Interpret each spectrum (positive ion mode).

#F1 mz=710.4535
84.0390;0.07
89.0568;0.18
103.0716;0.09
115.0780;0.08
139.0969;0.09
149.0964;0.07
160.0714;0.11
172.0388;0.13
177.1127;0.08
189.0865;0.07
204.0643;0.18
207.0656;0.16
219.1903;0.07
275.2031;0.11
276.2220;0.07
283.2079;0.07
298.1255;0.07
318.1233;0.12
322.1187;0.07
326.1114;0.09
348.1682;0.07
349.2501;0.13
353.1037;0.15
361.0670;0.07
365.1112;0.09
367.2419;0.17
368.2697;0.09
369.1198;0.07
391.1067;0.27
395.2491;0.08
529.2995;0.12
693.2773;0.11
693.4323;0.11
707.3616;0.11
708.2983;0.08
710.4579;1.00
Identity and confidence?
Ion formula probably C31H68NO16+. This scan alone may not settle the call. Elutes at 3.1 min.

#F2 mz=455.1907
98.0268;0.02
107.0846;0.03 C8H11+
109.0246;0.03 C4H6NaO2+
117.0668;0.02
121.0616;0.02 C6H10NaO+
121.1045;0.02
122.1104;0.02
126.0641;0.03
149.0971;0.02 C10H13O+
161.0598;0.02 C10H9O2+
165.1255;0.05
168.1114;0.02
188.0336;0.02
199.1230;0.02
205.0846;0.02
207.1384;0.06 C13H19O2+
213.0282;0.02
217.0738;0.02
239.1180;0.02
247.1505;0.02
254.1270;0.02
255.1120;0.02
264.0350;0.03
278.8900;0.02
296.1920;0.02
309.1241;0.02
309.1444;0.02
323.0722;0.02 C13H16NaO8+ (loss of C7H16O2)
363.1060;0.02
369.1527;0.49
370.1498;0.09
381.0978;0.02
409.1351;0.02
437.1740;0.02 C20H30NaO9+ (loss of H2O)
453.2107;0.05
455.1888;1.00 C20H32NaO10+ (precursor)
Which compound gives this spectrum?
C20H32NaO10+; most likely C20H32O10 as [M+Na]+. No structure assigned. This scan alone may not settle the call. Elutes at 3.1 min.

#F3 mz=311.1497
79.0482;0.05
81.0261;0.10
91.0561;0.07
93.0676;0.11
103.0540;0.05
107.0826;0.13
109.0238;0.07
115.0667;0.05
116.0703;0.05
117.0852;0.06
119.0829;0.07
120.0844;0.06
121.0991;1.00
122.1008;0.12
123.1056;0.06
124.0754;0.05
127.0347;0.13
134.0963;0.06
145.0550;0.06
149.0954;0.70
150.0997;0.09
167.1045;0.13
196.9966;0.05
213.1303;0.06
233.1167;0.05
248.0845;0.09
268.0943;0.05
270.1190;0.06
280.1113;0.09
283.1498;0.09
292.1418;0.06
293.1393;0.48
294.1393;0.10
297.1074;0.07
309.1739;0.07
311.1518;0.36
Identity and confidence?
C16H23O6+; most likely C16H22O6 as [M+H]+. No structure assigned. Elutes at 3.1 min.

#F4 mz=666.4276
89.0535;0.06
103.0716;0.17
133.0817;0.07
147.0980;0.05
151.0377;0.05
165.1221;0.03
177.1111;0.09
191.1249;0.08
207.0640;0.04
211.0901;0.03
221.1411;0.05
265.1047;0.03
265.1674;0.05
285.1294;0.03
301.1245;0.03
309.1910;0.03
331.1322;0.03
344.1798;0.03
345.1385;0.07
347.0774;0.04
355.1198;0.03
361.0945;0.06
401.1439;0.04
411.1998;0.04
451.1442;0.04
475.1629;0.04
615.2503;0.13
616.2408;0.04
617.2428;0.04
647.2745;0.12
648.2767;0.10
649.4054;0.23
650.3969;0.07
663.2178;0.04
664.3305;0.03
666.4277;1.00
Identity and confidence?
Ion formula probably C29H64NO15+. This scan alone may not settle the call. Elutes at 3.1 min.

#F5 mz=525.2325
95.0766;0.04
123.1006;0.04
125.0536;0.03
147.0769;0.03 C8H12NaO+
147.0952;0.04
153.9862;0.03
187.1150;0.04
207.0599;0.05
218.0764;0.04
221.9589;0.03
227.1446;0.03
243.0876;0.03 C11H15O6+
257.2274;0.03 C19H29+
262.2972;0.04
268.1320;0.03
287.0323;0.05
288.0366;0.03
289.0550;0.12 C11H13O9+
290.0505;0.04
297.2819;0.03
344.2283;0.03
351.1144;0.05
403.1901;0.04 C17H32NaO9+ (loss of C7H6O2)
426.1107;0.03
440.2362;0.10
447.1536;0.03
463.2254;0.04 C23H36NaO8+ (loss of CH2O3)
481.2448;0.08
482.2383;0.05
484.2366;0.03
487.3130;0.03
487.5077;0.04
490.2157;0.05
523.2248;0.04
523.3059;0.05
525.2314;1.00
What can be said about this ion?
Ion formula probably C24H38NaO11+. This scan alone may not settle the call. Elutes at 3.1 min.

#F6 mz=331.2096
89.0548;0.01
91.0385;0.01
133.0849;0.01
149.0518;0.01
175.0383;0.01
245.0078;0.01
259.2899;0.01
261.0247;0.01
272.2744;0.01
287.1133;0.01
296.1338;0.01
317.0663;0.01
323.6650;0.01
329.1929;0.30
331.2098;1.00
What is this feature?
Ion formula probably C15H32NaO6+. This ion alone may not settle the call. Elutes at 3.0 min.

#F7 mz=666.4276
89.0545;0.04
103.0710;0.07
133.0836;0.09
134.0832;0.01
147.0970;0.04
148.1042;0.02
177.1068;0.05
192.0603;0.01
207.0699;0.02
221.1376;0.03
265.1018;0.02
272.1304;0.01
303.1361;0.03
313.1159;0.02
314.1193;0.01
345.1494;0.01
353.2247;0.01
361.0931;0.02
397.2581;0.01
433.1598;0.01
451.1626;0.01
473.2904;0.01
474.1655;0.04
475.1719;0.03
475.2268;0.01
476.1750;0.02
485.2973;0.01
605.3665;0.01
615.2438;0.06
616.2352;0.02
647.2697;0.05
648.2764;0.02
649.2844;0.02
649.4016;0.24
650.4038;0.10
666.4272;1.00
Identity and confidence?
Ion formula probably C29H64NO15+. This scan alone may not settle the call. Elutes at 3.0 min.

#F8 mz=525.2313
92.0682;0.04
95.0802;0.05
109.0970;0.07
137.1222;0.04
149.0593;0.05 C9H9O2+
155.1455;0.04
158.0802;0.04
167.1390;0.04 C9H20NaO+
175.1412;0.05
177.0532;0.04
187.0972;0.04 C9H15O4+
201.0106;0.05
203.0808;0.04
207.0653;0.28 C11H11O4+
211.1322;0.06 C12H19O3+
227.1424;0.04 C16H19O+
235.0621;0.05
259.0425;0.04
277.1761;0.08
289.0542;0.13
327.2946;0.07
352.1462;0.05
369.1100;0.06
383.1360;0.05 C18H23O9+ (loss of C6H15NaO2)
402.2121;0.08
433.1084;0.05
435.0899;0.04
439.2219;0.06
440.2304;0.05
463.2573;0.04
481.2408;0.09 C23H38NaO9+ (loss of CO2)
482.2421;0.06
483.2751;0.04
507.2191;0.17 C24H36NaO10+ (loss of H2O)
523.2780;0.08
525.2317;1.00 C24H38NaO11+ (precursor)
Which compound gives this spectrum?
Ion formula probably C24H38NaO11+. This scan alone may not settle the call. Elutes at 3.1 min.

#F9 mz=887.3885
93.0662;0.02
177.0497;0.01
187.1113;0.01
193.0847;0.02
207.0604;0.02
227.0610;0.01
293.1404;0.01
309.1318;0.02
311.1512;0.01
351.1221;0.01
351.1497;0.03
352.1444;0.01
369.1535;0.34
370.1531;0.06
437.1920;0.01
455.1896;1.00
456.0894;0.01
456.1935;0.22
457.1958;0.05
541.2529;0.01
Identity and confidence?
Ion formula probably C40H64NaO20+. Elutes at 3.1 min.

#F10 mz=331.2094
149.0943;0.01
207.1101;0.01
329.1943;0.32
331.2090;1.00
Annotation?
Ion formula probably C15H32NaO6+. This ion alone may not settle the call. Elutes at 3.0 min.

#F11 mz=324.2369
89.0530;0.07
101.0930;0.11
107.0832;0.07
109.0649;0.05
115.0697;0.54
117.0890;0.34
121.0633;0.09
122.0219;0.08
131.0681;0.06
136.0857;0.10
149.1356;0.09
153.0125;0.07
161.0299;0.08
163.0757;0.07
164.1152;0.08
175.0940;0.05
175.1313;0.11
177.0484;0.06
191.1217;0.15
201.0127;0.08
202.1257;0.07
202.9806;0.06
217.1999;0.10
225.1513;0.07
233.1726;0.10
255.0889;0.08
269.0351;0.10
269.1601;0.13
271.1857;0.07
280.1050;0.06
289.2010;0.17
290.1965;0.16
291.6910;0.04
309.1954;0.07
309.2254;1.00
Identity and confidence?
Precursor loses H2O + NH3 to 289.2010, C3H9NO2 to 233.1726. Elutes at 3.1 min.

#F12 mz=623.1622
81.0288;0.02
85.0232;0.02
97.0250;0.02
99.0404;0.03
103.0342;0.03
111.0795;0.02
127.0375;0.11 C6H7O3+
128.0389;0.01
145.0465;0.07
149.1328;0.02
163.0611;0.03
175.0352;0.06
177.0542;0.03
179.1023;0.01
187.0504;0.02
190.0935;0.01
207.0639;0.23 C11H11O4+
207.1705;0.01
208.0672;0.02
232.0692;0.01
261.9794;0.01
271.0792;0.02
274.0354;0.02
302.0421;0.04
317.0657;1.00 C16H13O7+
318.0697;0.21
321.2433;0.02
322.2710;0.01
323.2576;0.02
341.2694;0.02
347.0828;0.01
352.6889;0.01
383.0753;0.01
479.1198;0.01
581.2908;0.01
605.1536;0.02
What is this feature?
Tentatively COc1cc(-c2oc3cc(O)cc(O)c3c(=O)c2OC2OC(COC(=O)CC(C)(O)CC(=O)O)C(O)C(O)C2O)ccc1O or a related isomer (C28H30O16, [M+H]+). Elutes at 3.0 min.
Structure candidates for C28H30O16 [M+H]+, most likely first: 55% COc1cc(-c2oc3cc(O)cc(O)c3c(=O)c2OC2OC(COC(=O)CC(C)(O)CC(=O)O)C(O)C(O)C2O)ccc1O | 45% something else

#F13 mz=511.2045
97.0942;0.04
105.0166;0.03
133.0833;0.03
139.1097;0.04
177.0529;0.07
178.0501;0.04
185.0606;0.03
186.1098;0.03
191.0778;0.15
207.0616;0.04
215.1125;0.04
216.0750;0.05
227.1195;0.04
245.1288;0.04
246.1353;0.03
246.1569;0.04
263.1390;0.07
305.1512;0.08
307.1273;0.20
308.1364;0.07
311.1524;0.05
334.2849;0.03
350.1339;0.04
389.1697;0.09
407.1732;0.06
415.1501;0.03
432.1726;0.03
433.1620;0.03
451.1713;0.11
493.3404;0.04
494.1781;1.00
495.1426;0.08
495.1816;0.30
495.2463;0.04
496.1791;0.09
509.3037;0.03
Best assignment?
Tentative formulas, best first: C25H32N2NaO8+, score 0.50; C22H31N4O10+, score 0.17. Precursor loses NH3 to 494.1781. Elutes at 3.1 min.

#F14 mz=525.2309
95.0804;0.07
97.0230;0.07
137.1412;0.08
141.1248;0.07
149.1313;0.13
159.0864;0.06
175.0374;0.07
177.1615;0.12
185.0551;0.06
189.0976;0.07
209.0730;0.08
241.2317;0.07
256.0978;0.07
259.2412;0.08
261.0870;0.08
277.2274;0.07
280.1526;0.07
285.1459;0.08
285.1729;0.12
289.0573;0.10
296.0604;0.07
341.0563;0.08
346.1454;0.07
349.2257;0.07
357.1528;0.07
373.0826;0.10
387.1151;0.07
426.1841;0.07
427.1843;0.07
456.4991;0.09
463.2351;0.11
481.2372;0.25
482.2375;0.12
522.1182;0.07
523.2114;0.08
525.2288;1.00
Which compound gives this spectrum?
Ion formula probably C24H38NaO11+. This scan alone may not settle the call. Elutes at 3.1 min.

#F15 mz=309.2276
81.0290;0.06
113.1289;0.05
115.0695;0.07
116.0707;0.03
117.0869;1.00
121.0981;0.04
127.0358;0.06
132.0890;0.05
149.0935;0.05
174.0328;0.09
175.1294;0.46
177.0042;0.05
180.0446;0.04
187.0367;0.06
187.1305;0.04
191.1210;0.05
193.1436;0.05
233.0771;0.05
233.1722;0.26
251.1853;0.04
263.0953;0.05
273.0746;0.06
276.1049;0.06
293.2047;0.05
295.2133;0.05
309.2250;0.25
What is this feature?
Ion formula probably C15H33O6+. This scan alone may not settle the call. Much of the strong signal is not assigned to this ion. Elutes at 3.0 min.

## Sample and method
Organism or sample type: Citrus sinensis
Acquired on: maXis 4G
Extract: ethanol (100%)
Material: leaf
Data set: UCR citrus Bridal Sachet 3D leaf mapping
